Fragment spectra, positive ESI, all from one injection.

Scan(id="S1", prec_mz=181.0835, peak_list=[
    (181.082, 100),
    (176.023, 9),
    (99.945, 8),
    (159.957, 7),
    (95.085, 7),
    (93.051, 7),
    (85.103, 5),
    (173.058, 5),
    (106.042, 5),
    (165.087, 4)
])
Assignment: Ion formula C8H14NaO3+; adduct and structure open. Another ion of the same compound would help confirm this. Retention 1.6 min.

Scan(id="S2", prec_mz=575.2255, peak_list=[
    (365.129, 100),
    (261.109, 71, "C13H18NaO4+"),
    (337.102, 67, "C18H18NaO5+"),
    (261.082, 29),
    (366.141, 24),
    (338.106, 21),
    (233.083, 14, "C13H13O4+"),
    (261.047, 12),
    (262.124, 12),
    (262.038, 8)
])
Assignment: Likely formula C31H36O9 ([M+Na]+, ion C31H36NaO9+). This scan alone may not settle the call. (p = 0.74). Retention 1.6 min.

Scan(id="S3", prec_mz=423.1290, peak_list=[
    (291.085, 100, "C15H15O6+ (C5H8O4 lost)"),
    (292.091, 22),
    (139.028, 19),
    (139.040, 18, "C7H7O3+"),
    (399.967, 16),
    (185.048, 14),
    (326.918, 14),
    (421.143, 14),
    (292.054, 14),
    (123.045, 13, "C7H7O2+")
])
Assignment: [M+H]+ of C20H22O10; a weak lead is Oc1ccc(C2Oc3cc(OC4OCC(O)C(O)C4O)cc(O)c3CC2O)cc1O or something close to it. (p = 0.57). Retention 1.6 min.
Structure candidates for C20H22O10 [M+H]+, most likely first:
- Oc1ccc(C2Oc3cc(OC4OCC(O)C(O)C4O)cc(O)c3CC2O)cc1O: 0.12
- Oc1cc(O)c2c(c1)OC(c1ccc(O)c(O)c1)C(OC1OCC(O)C(O)C1O)C2: 0.10
- OCC1OC(Oc2cc(O)c3c(c2)OC(c2ccc(O)c(O)c2)C(O)C3)C(O)C1O: 0.10
- Oc1cc(OC2OCC(O)C(O)C2O)c2c(c1)OC(c1ccc(O)c(O)c1)C(O)C2: 0.04
- something else: 0.64

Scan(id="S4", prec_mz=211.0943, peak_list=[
    (149.061, 100, "C9H9O2+ (*CCOC(=O)c1ccccc1)"),
    (105.032, 22, "C7H5O+ benzoyl"),
    (211.090, 20),
    (150.061, 10),
    (106.036, 8),
    (176.021, 6),
    (105.011, 5),
    (159.093, 5),
    (184.151, 4),
    (207.018, 4)
])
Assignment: [M+H]+ of C11H14O4, probably 2-(2-Hydroxyethoxy)ethyl benzoate, O=C(OCCOCCO)c1ccccc1. Class: Benzene and substituted derivatives. This scan alone may not settle the call. (p = 0.74). Retention 1.6 min.
Structure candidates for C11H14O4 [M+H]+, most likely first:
- 2-(2-Hydroxyethoxy)ethyl benzoate, O=C(OCCOCCO)c1ccccc1: 0.74
- something else: 0.26

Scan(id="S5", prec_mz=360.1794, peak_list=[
    (163.074, 100, "C10H11O2+ (C10H15NO3 lost)"),
    (164.076, 21),
    (105.033, 12, "C7H5O+"),
    (319.128, 11),
    (163.027, 10),
    (251.111, 9),
    (358.132, 7),
    (140.051, 7),
    (165.070, 6, "C13H9+ (C7H17NO5 lost)"),
    (340.174, 6)
])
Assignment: [M+NH4]+ of C20H22O5; probably Di(propylene glycol) dibenzoate, CC(COCC(C)OC(=O)c1ccccc1)OC(=O)c1ccccc1 or a near isomer. (p = 0.73). Retention 1.6 min.
Structure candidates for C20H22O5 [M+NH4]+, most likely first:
- Di(propylene glycol) dibenzoate, CC(COCC(C)OC(=O)c1ccccc1)OC(=O)c1ccccc1: 0.43
- 2-(2-benzoyloxypropoxy)propyl benzoate, CC(COC(=O)c1ccccc1)OCC(C)OC(=O)c1ccccc1: 0.19
- 2-(1-benzoyloxypropan-2-yloxy)propyl benzoate, CC(COC(=O)c1ccccc1)OC(C)COC(=O)c1ccccc1: 0.09
- 3-(3-benzoyloxypropoxy)propyl benzoate, O=C(OCCCOCCCOC(=O)c1ccccc1)c1ccccc1: 0.06
- something else: 0.23

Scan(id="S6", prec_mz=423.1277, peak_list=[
    (291.085, 100, "C15H15O6+ (C5H8O4 lost)"),
    (139.040, 19, "C7H7O3+"),
    (207.066, 14, "C11H11O4+"),
    (291.027, 13),
    (261.108, 13),
    (161.060, 8, "C10H9O2+"),
    (179.044, 7),
    (183.101, 6, "C10H15O3+"),
    (292.104, 6),
    (293.002, 6)
])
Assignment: Likely formula C20H22O10 ([M+H]+, ion C20H23O10+). (p = 0.82). Retention 1.6 min.
Structure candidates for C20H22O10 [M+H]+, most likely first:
- Oc1cc(O)c2c(c1)OC(c1ccc(O)c(O)c1)C(OC1OCC(O)C(O)C1O)C2: 0.13
- OCC1OC(Oc2cc(O)c3c(c2)OC(c2ccc(O)c(O)c2)C(O)C3)C(O)C1O: 0.08
- Oc1ccc(C2Oc3cc(OC4OCC(O)C(O)C4O)cc(O)c3CC2O)cc1O: 0.05
- something else: 0.74

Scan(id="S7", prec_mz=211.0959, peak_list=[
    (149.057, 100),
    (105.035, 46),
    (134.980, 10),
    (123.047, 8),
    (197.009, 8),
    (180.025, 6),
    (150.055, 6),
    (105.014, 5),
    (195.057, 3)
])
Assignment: Ion formula C11H15O4+; adduct and structure open. This scan alone may not settle the call. Some main peaks are unassigned, so the spectrum may be mixed. Retention 1.6 min.

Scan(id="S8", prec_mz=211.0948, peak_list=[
    (149.060, 100, "C9H9O2+ (*CCOC(=O)c1ccccc1)"),
    (150.059, 21),
    (105.028, 19),
    (151.067, 15),
    (95.053, 14),
    (193.130, 10),
    (197.007, 10),
    (106.023, 9),
    (107.091, 9),
    (174.965, 8)
])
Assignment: [M+H]+ of C11H14O4, probably 2-(2-Hydroxyethoxy)ethyl benzoate, O=C(OCCOCCO)c1ccccc1. Class: Benzene and substituted derivatives. This scan alone may not settle the call. (p = 0.75). Retention 1.6 min.
Structure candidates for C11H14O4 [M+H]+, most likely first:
- 2-(2-Hydroxyethoxy)ethyl benzoate, O=C(OCCOCCO)c1ccccc1: 0.75
- something else: 0.25

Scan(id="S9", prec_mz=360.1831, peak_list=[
    (163.075, 100, "C10H11O2+ (C10H15NO3 lost)"),
    (155.049, 19, "C11H7O+"),
    (163.012, 18),
    (197.078, 15),
    (266.135, 14),
    (105.031, 12),
    (199.057, 12),
    (163.029, 11),
    (164.076, 11),
    (343.154, 7, "C20H23O5+ (NH3 lost)")
])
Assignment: Tentative composition C20H26NO5+. This scan alone may not settle the call. (p = 0.78). Retention 1.6 min.

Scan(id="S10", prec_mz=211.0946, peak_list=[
    (149.059, 100, "C9H9O2+ (*CCOC(=O)c1ccccc1)"),
    (105.035, 20, "C7H5O+ benzoyl"),
    (211.097, 16, "C11H15O4+ (precursor)"),
    (150.060, 8),
    (195.100, 6),
    (84.953, 6),
    (200.982, 5),
    (199.046, 4),
    (180.007, 4),
    (186.953, 3)
])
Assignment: [M+H]+ of C11H14O4, probably 2-(2-Hydroxyethoxy)ethyl benzoate, O=C(OCCOCCO)c1ccccc1. Class: Benzene and substituted derivatives. (p = 0.74). Retention 1.7 min.
Structure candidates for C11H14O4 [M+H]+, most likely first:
- 2-(2-Hydroxyethoxy)ethyl benzoate, O=C(OCCOCCO)c1ccccc1: 0.74
- something else: 0.26

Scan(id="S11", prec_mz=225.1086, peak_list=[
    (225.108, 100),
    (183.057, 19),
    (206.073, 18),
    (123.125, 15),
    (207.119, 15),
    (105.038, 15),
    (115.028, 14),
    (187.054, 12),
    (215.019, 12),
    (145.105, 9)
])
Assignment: Tentative composition C10H18NaO4+. This scan alone may not settle the call. Some main peaks are unassigned, so the spectrum may be mixed. Retention 1.7 min.

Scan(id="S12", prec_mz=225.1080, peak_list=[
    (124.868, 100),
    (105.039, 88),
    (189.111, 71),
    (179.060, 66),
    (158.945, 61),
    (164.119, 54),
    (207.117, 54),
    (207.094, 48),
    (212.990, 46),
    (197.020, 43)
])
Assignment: Tentative composition C10H18NaO4+. This scan alone may not settle the call. Retention 1.7 min.

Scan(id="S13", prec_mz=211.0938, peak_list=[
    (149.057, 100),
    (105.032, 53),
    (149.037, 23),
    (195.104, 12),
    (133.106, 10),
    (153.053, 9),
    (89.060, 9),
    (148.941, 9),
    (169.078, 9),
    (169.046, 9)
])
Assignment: Ion formula C11H15O4+; adduct and structure open. This scan alone may not settle the call. Some main peaks are unassigned, so the spectrum may be mixed. Retention 1.7 min.

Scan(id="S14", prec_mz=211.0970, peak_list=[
    (149.058, 100, "C9H9O2+ (*CCOC(=O)c1ccccc1)"),
    (105.027, 22),
    (149.012, 11),
    (195.096, 9),
    (183.158, 7),
    (150.058, 5),
    (148.991, 3),
    (106.052, 2),
    (149.173, 2)
])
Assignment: [M+H]+ of C11H14O4, probably 2-(2-Hydroxyethoxy)ethyl benzoate, O=C(OCCOCCO)c1ccccc1. Class: Benzene and substituted derivatives. This scan alone may not settle the call. (p = 0.76). Retention 1.8 min.
Structure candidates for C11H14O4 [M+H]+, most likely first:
- 2-(2-Hydroxyethoxy)ethyl benzoate, O=C(OCCOCCO)c1ccccc1: 0.76
- something else: 0.24

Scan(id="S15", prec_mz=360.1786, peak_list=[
    (163.077, 100, "C10H11O2+ (C10H15NO3 lost)"),
    (163.050, 30),
    (164.082, 17),
    (303.212, 12),
    (105.018, 12, "C3H5O4+"),
    (343.090, 12),
    (191.035, 10, "C10H7O4+ (C10H19NO lost)"),
    (287.170, 9),
    (161.003, 8),
    (283.045, 7)
])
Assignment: [M+NH4]+ of C20H22O5; probably Di(propylene glycol) dibenzoate, CC(COCC(C)OC(=O)c1ccccc1)OC(=O)c1ccccc1 or a near isomer. Class: Benzene and substituted derivatives. This scan alone may not settle the call. (p = 0.79). Retention 1.8 min.
Structure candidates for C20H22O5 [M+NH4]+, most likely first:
- Di(propylene glycol) dibenzoate, CC(COCC(C)OC(=O)c1ccccc1)OC(=O)c1ccccc1: 0.46
- 2-(2-benzoyloxypropoxy)propyl benzoate, CC(COC(=O)c1ccccc1)OCC(C)OC(=O)c1ccccc1: 0.19
- 2-(1-benzoyloxypropan-2-yloxy)propyl benzoate, CC(COC(=O)c1ccccc1)OC(C)COC(=O)c1ccccc1: 0.09
- 3-(3-benzoyloxypropoxy)propyl benzoate, O=C(OCCCOCCCOC(=O)c1ccccc1)c1ccccc1: 0.08
- something else: 0.18

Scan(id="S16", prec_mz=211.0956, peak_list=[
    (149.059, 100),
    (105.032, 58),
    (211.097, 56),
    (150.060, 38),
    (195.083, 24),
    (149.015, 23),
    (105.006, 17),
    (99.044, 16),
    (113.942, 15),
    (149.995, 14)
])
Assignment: Ion formula C11H15O4+; adduct and structure open. This scan alone may not settle the call. Retention 1.8 min.

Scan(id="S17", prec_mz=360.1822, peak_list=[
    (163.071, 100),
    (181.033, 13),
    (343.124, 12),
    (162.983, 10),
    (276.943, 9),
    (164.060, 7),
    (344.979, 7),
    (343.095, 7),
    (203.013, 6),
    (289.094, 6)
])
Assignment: Tentative composition C20H26NO5+. This scan alone may not settle the call. Some main peaks are unassigned, so the spectrum may be mixed. Retention 1.8 min.

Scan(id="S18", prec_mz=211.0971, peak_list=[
    (149.061, 100, "C9H9O2+ (*CCOC(=O)c1ccccc1)"),
    (105.035, 53, "C7H5O+ benzoyl"),
    (211.094, 39),
    (149.026, 17),
    (194.117, 14),
    (150.067, 13),
    (106.041, 12),
    (193.122, 11),
    (175.081, 8),
    (186.942, 8)
])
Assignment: [M+H]+ of C11H14O4, probably 2-(2-Hydroxyethoxy)ethyl benzoate, O=C(OCCOCCO)c1ccccc1. Class: Benzene and substituted derivatives. (p = 0.74). Retention 1.8 min.
Structure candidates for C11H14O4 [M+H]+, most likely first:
- 2-(2-Hydroxyethoxy)ethyl benzoate, O=C(OCCOCCO)c1ccccc1: 0.74
- something else: 0.26

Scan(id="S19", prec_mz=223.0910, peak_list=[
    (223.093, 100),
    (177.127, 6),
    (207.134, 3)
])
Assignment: Tentative composition C10H16NaO4+. This scan alone may not settle the call. Retention 1.8 min.

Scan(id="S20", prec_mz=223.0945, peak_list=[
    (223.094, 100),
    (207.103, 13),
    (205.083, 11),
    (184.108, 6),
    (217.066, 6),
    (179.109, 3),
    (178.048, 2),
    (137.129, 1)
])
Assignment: Tentative composition C10H16NaO4+. This scan alone may not settle the call. Retention 1.8 min.

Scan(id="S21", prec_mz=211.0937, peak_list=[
    (149.059, 100, "C9H9O2+ (C2H6O2 lost)"),
    (211.096, 81, "C11H15O4+ (precursor)"),
    (105.034, 81, "C7H5O+ (C4H10O3 lost)"),
    (150.066, 50),
    (149.028, 30),
    (195.102, 17),
    (123.043, 13, "C7H7O2+ (C4H8O2 lost)"),
    (104.006, 12),
    (183.110, 11),
    (193.087, 10, "C11H13O3+ (H2O lost)")
])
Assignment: Tentatively 2-(2-Hydroxyethoxy)ethyl benzoate, O=C(OCCOCCO)c1ccccc1 (C11H14O4, [M+H]+). Class: Benzene and substituted derivatives. This scan alone may not settle the call. (p = 0.68). Retention 1.8 min.
Structure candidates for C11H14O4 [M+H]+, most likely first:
- 2-(2-Hydroxyethoxy)ethyl benzoate, O=C(OCCOCCO)c1ccccc1: 0.68
- something else: 0.32

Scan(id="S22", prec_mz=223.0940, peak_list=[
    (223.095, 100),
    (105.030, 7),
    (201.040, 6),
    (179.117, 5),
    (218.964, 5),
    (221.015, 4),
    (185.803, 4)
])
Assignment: Tentative composition C10H16NaO4+. This scan alone may not settle the call. Retention 1.8 min.

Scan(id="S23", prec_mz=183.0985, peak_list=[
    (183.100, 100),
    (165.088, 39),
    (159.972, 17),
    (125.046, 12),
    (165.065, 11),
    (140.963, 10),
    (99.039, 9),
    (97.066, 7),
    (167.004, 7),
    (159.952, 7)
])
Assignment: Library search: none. Formula: undetermined. Precursor loses H2O to 165.088. Retention 1.8 min.

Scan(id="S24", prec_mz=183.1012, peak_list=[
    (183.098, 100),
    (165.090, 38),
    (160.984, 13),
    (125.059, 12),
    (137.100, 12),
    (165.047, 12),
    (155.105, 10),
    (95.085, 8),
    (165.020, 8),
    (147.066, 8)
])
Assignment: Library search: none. Formula: undetermined. Precursor loses H2O to 165.090, CO to 155.105. Retention 1.9 min.

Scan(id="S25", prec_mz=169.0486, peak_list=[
    (169.049, 100, "C8H9O4+ (precursor)"),
    (125.060, 18, "C7H9O2+ (CO2 lost)"),
    (109.028, 8, "C6H5O2+ (C2H4O2 lost)"),
    (140.090, 6)
])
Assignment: Likely formula C8H8O4 ([M+H]+, ion C8H9O4+). (p = 0.88). Retention 1.9 min.
Structure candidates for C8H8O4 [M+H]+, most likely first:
- methyl (E)-2-methyl-3-prop-2-ynoyloxyprop-2-enoate, C#CC(=O)OC=C(C)C(=O)OC: 0.09
- (3-hydroxy-4-methylphenyl) hydrogen carbonate, Cc1ccc(OC(=O)O)cc1O: 0.07
- something else: 0.84

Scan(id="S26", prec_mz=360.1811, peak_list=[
    (163.076, 100, "C10H11O2+ (C10H15NO3 lost)"),
    (183.093, 24),
    (357.253, 15),
    (191.068, 13, "C11H11O3+ (C9H15NO2 lost)"),
    (343.107, 10),
    (163.032, 10),
    (230.990, 9),
    (241.102, 9, "C19H13+ (CH13NO5 lost)"),
    (343.200, 8),
    (233.090, 8)
])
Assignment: Tentative composition C20H26NO5+. This scan alone may not settle the call. (p = 0.82). Retention 1.9 min.

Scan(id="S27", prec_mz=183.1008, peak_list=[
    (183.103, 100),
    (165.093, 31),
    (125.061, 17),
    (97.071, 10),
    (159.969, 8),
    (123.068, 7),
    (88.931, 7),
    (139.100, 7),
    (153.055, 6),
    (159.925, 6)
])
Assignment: Tentative composition C10H15O3+. Retention 1.9 min.

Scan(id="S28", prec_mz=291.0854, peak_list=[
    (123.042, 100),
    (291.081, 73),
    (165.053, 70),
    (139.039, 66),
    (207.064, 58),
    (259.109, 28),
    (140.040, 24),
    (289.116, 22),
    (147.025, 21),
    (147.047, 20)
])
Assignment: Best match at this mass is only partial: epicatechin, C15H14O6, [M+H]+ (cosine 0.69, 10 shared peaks). Formula: undetermined. Retention 1.9 min.

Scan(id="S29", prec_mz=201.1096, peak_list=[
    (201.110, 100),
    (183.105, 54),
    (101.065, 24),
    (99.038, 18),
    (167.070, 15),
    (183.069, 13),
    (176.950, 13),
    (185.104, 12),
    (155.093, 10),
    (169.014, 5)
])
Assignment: Tentative composition C10H17O4+. This scan alone may not settle the call. Retention 2.0 min.

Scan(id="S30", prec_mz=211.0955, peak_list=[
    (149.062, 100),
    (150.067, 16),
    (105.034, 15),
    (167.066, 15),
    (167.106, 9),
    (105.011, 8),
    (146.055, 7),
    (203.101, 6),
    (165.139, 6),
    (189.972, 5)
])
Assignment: Ion formula C11H15O4+; adduct and structure open. This scan alone may not settle the call. Some main peaks are unassigned, so the spectrum may be mixed. Retention 2.0 min.

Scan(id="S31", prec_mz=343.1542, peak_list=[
    (163.075, 100, "C10H11O2+ (C10H12O3 lost)"),
    (164.078, 18),
    (105.036, 16),
    (181.042, 6),
    (163.021, 4),
    (165.068, 3),
    (175.078, 3),
    (165.053, 3),
    (283.034, 3),
    (305.198, 3)
])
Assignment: [M+H]+ of C20H22O5; probably Di(propylene glycol) dibenzoate, CC(COCC(C)OC(=O)c1ccccc1)OC(=O)c1ccccc1 or a near isomer. Class: Benzene and substituted derivatives. This scan alone may not settle the call. (p = 0.79). Retention 2.0 min.
Structure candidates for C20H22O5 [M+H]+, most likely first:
- Di(propylene glycol) dibenzoate, CC(COCC(C)OC(=O)c1ccccc1)OC(=O)c1ccccc1: 0.39
- 2-(2-benzoyloxypropoxy)propyl benzoate, CC(COC(=O)c1ccccc1)OCC(C)OC(=O)c1ccccc1: 0.09
- 3-(3-benzoyloxypropoxy)propyl benzoate, O=C(OCCCOCCCOC(=O)c1ccccc1)c1ccccc1: 0.08
- 2-(1-benzoyloxypropan-2-yloxy)propyl benzoate, CC(COC(=O)c1ccccc1)OC(C)COC(=O)c1ccccc1: 0.07
- something else: 0.37

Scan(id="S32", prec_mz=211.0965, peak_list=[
    (149.059, 100, "C9H9O2+ (C2H6O2 lost)"),
    (105.036, 32),
    (150.061, 21),
    (109.055, 10),
    (165.028, 9),
    (153.100, 8),
    (195.116, 7),
    (149.008, 7),
    (127.082, 6),
    (133.093, 6)
])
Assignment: Tentatively 2-(2-Hydroxyethoxy)ethyl benzoate, O=C(OCCOCCO)c1ccccc1 (C11H14O4, [M+H]+). Class: Benzene and substituted derivatives. This scan alone may not settle the call. (p = 0.68). Retention 2.0 min.
Structure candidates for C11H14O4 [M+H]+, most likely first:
- 2-(2-Hydroxyethoxy)ethyl benzoate, O=C(OCCOCCO)c1ccccc1: 0.68
- something else: 0.32

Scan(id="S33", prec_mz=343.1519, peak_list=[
    (163.074, 100, "C10H11O2+ (C10H12O3 lost)"),
    (105.034, 12, "C7H5O+"),
    (164.079, 12),
    (181.047, 8, "C9H9O4+ (C11H14O lost)"),
    (183.064, 4, "C9H11O4+ (C11H12O lost)"),
    (325.087, 4),
    (202.047, 3),
    (185.066, 3),
    (215.996, 3),
    (341.211, 3)
])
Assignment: Tentatively Di(propylene glycol) dibenzoate, CC(COCC(C)OC(=O)c1ccccc1)OC(=O)c1ccccc1 (C20H22O5, [M+H]+). This scan alone may not settle the call. (p = 0.59). Retention 2.0 min.
Structure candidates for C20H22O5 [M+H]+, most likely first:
- Di(propylene glycol) dibenzoate, CC(COCC(C)OC(=O)c1ccccc1)OC(=O)c1ccccc1: 0.59
- 3-(3-benzoyloxypropoxy)propyl benzoate, O=C(OCCCOCCCOC(=O)c1ccccc1)c1ccccc1: 0.06
- 2-(2-benzoyloxypropoxy)propyl benzoate, CC(COC(=O)c1ccccc1)OCC(C)OC(=O)c1ccccc1: 0.05
- something else: 0.30

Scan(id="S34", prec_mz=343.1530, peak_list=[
    (163.075, 100, "C10H11O2+ (C10H12O3 lost)"),
    (181.051, 14, "C9H9O4+ (C11H14O lost)"),
    (105.035, 14, "C7H5O+"),
    (164.081, 5),
    (182.060, 3),
    (223.037, 3),
    (105.014, 3),
    (123.072, 3),
    (184.038, 3),
    (187.003, 3)
])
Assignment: Tentatively Di(propylene glycol) dibenzoate, CC(COCC(C)OC(=O)c1ccccc1)OC(=O)c1ccccc1 (C20H22O5, [M+H]+). Class: Benzene and substituted derivatives. (p = 0.59). Retention 2.0 min.
Structure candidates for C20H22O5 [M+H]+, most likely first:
- Di(propylene glycol) dibenzoate, CC(COCC(C)OC(=O)c1ccccc1)OC(=O)c1ccccc1: 0.59
- 2-(2-benzoyloxypropoxy)propyl benzoate, CC(COC(=O)c1ccccc1)OCC(C)OC(=O)c1ccccc1: 0.11
- 3-(3-benzoyloxypropoxy)propyl benzoate, O=C(OCCCOCCCOC(=O)c1ccccc1)c1ccccc1: 0.10
- 2-(1-benzoyloxypropan-2-yloxy)propyl benzoate, CC(COC(=O)c1ccccc1)OC(C)COC(=O)c1ccccc1: 0.09
- something else: 0.11

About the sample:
Source given for the study: environmental samples
MS platform: maXis
Run details: material: soil swab near human cadaver; method: reverse phase C18, positive ESI, maXis II; setting: semi-arid steppe facility; treatment: cadaver decomposition
Data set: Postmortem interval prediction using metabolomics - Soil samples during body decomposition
